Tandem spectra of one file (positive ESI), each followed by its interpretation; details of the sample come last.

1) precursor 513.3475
(373.1900 23%) (C22H30O3P+ loss of C10H20)
(443.2679 100%) (C27H40O3P+ loss of C5H10)
Assignment: Tentative composition C32H50O3P+. This ion alone may not settle the call. Confidence 0.58. RT 11.6 min.

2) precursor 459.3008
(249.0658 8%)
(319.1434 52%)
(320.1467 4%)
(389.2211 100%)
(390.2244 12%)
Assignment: Tentative formulas, best first: C28H44O3P+ 0.15. RT 11.2 min.

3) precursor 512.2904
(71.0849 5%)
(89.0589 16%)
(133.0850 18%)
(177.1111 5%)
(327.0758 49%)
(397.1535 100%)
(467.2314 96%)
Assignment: Mass differences fit C2H7N to 467.2314. By mass alone: 133.0850 C6H13O3+, 89.0589 C4H9O2+, 71.0849 C5H11+. Possible markers: 133.0850 (polyethylene glycol unit), 89.0589 (polyethylene glycol unit). RT 11.0 min.

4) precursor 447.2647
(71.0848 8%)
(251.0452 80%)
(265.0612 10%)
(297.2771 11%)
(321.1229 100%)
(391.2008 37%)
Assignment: Mass differences fit C4H8 to 391.2008. Tentative formulas, best first: C26H40O4P+ 0.71. If right, neutral C26H39O4P, [M+H]+. If C26H40O4P+: main product ions: 391.2008 C22H32O4P+, 321.1229 C17H22O4P+, 265.0612 C13H14O4P+, 251.0452 C12H12O4P+, 71.0848 C5H11+. RT 11.0 min.

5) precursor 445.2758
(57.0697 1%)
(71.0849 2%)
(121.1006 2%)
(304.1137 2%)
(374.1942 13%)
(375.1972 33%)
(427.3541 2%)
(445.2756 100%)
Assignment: By mass alone: 121.1006 C9H13+, 71.0849 C5H11+. RT 10.9 min.

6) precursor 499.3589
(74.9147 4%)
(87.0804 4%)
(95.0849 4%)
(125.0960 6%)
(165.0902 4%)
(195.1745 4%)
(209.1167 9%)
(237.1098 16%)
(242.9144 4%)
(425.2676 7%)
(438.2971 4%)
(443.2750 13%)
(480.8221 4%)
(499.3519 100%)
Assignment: By mass alone: 165.0902 C10H13O2+, 95.0849 C7H11+. RT 10.9 min.

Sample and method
Source given for the study: environmental samples
MS platform: LTQ Orbitrap Elite
Material: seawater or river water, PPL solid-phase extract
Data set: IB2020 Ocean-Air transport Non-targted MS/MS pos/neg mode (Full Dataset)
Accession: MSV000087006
